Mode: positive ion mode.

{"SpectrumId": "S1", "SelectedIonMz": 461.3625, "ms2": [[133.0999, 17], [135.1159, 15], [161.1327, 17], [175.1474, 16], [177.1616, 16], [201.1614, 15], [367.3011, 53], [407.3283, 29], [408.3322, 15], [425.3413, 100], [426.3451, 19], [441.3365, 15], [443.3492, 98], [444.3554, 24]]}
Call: C29H49O4+; most likely C29H48O4 as [M+H]+. No structure assigned. Estimated probability 0.83. Eluted at 6.5 min.

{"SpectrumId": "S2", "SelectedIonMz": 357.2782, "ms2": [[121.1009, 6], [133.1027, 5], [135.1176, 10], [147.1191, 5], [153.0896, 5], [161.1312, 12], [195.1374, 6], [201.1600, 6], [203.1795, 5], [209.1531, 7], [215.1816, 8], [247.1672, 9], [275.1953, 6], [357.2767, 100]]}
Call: Composition C24H37O2+; not identified further. Eluted at 6.3 min.

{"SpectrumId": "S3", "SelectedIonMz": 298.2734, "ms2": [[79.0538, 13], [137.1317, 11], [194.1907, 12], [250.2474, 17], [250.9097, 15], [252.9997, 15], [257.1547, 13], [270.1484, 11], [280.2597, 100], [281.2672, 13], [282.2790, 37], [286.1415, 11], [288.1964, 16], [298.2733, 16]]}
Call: Assigned ions: 137.1317 C10H17+, 79.0538 C6H7+. Composition C18H36NO2+; not identified further. Eluted at 6.3 min.

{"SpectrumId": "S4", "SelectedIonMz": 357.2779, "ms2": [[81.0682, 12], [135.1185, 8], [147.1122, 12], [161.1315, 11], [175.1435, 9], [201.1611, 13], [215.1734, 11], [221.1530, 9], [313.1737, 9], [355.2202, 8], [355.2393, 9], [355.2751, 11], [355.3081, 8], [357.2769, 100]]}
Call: Best ion formula, uncertain: C24H37O2+. Eluted at 6.3 min.

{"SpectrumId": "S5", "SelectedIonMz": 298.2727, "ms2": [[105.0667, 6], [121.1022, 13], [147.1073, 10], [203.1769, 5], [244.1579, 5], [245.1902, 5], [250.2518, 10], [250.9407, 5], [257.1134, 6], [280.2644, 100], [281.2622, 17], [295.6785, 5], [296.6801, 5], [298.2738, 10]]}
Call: Best ion formula, uncertain: C18H36NO2+. Eluted at 6.3 min.

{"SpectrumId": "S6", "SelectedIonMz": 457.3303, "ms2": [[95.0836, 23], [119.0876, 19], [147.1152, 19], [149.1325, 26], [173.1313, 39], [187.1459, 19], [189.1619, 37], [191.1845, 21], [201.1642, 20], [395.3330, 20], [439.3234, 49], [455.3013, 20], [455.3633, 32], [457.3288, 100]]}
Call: Composition C29H45O4+; not identified further. Eluted at 6.3 min.

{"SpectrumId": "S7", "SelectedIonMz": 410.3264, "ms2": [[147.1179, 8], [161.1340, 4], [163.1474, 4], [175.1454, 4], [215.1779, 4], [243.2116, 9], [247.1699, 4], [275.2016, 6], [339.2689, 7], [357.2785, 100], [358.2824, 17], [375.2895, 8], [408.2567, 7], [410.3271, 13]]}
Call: Likely ChenoDeoxyCholic acid, CC(CCC(=O)O)C1CCC2C3C(O)CC4CC(O)CCC4(C)C3CCC12C or a close isomer (C24H40O4, [M+NH4]+). A better scan would help confirm this. Estimated probability 0.79. Eluted at 6.4 min.
Structure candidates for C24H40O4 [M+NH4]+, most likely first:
  Deoxycholic acid, CC(CCC(=O)O)C1CCC2C3CCC4CC(O)CCC4(C)C3CC(O)C12C, p=0.30
  ChenoDeoxyCholic acid, CC(CCC(=O)O)C1CCC2C3C(O)CC4CC(O)CCC4(C)C3CCC12C, p=0.08
  Hyodeoxycholic acid, CC(CCC(=O)O)C1CCC2C3CC(O)C4CC(O)CCC4(C)C3CCC12C, p=0.08
  CC(CCC(=O)O)C1CCC2C3CCC4CC(O)CCC4(C)C3C(O)CC12C, p=0.04
  other, p=0.50

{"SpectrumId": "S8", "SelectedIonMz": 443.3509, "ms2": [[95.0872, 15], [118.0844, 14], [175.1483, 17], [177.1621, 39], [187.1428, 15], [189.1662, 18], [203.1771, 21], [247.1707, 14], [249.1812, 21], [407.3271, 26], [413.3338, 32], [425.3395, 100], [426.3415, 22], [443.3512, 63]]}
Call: Composition C29H47O3+; not identified further. A better scan would help confirm this. Eluted at 6.4 min.

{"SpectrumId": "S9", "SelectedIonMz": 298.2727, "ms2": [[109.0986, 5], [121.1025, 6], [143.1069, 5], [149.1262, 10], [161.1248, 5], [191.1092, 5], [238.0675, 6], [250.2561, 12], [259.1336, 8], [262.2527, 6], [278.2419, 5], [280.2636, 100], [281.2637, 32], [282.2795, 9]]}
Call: Assigned ions: 280.2636 C18H34NO+, 262.2527 C18H32N+, 143.1069 C8H15O2+. C18H36NO2+; most likely C18H35NO2 as [M+H]+. No structure assigned. Estimated probability 0.79. Eluted at 6.3 min.

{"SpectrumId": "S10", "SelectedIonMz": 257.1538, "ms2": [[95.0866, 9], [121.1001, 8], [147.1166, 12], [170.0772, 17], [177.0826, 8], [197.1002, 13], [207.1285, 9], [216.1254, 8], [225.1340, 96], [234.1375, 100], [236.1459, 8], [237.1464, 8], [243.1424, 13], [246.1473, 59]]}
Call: Best ion formula, uncertain: C17H21O2+. Possibly formed in the source. Much of the strong signal is not assigned to this ion. Eluted at 6.4 min.

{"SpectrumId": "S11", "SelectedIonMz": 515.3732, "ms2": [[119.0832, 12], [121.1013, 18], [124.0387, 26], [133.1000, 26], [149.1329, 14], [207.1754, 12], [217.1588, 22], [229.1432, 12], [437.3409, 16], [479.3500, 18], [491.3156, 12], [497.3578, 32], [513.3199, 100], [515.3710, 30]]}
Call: Peaks explained: 497.3578 C32H49O4+, 217.1588 C15H21O+, 133.1000 C10H13+. Best ion formula, uncertain: C32H51O5+. Eluted at 6.4 min.

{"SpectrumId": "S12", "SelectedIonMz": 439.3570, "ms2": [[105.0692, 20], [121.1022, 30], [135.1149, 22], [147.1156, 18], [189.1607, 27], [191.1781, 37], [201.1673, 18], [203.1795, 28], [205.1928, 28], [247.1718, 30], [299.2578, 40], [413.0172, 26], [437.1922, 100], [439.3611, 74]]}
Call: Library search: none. Formula: undetermined. Small ions: 147.1156 C11H15+, 105.0692 C8H9+. Eluted at 6.5 min.

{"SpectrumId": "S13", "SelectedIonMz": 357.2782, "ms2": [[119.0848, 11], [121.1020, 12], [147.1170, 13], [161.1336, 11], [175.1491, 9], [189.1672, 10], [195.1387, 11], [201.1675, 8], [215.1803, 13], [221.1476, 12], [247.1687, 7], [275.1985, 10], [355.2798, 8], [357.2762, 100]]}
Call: Composition C24H37O2+; not identified further. Eluted at 6.3 min.

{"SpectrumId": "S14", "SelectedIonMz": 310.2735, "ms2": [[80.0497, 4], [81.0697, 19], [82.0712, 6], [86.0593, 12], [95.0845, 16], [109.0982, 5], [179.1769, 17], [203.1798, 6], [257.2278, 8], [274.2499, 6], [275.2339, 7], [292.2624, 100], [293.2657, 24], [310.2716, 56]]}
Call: Composition C19H36NO2+; not identified further. A better scan would help confirm this. Estimated probability 0.97. Eluted at 6.3 min.

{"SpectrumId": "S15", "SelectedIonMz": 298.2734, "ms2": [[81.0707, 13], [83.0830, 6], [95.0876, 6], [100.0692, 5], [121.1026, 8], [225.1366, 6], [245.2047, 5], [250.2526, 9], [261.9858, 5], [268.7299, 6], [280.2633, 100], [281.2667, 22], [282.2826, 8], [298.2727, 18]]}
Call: Composition C18H36NO2+; not identified further. A better scan would help confirm this. Estimated probability 0.96. Eluted at 6.3 min.

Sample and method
Species: Mus musculus
Acquired on: maXis
Preparation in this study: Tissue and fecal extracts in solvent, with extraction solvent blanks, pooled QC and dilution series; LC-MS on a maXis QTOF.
Sample: treatment: control with PIC; material: feces
Title: CalTech murine model autism study
